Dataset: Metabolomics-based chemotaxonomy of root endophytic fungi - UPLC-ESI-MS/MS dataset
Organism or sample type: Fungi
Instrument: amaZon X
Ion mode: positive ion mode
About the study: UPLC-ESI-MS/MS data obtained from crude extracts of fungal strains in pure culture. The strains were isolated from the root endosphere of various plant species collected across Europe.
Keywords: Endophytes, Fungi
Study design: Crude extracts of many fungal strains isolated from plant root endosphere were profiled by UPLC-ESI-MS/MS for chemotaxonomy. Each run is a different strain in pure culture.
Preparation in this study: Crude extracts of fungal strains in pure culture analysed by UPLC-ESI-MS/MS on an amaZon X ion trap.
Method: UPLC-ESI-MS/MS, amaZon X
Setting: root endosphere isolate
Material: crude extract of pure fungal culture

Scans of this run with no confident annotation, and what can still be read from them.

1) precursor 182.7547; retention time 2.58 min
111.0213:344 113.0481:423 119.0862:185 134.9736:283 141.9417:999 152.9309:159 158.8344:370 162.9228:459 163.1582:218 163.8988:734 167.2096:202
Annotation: Reads as inorganic or metal-containing ion. Confidence 0.65.

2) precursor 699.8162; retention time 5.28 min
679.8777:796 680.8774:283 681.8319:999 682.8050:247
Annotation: Reads as inorganic or metal-containing ion. Confidence 0.65.

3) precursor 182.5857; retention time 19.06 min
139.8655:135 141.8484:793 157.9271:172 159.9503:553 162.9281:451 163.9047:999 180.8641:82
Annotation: Reads as inorganic or metal-containing ion. Confidence 0.65.
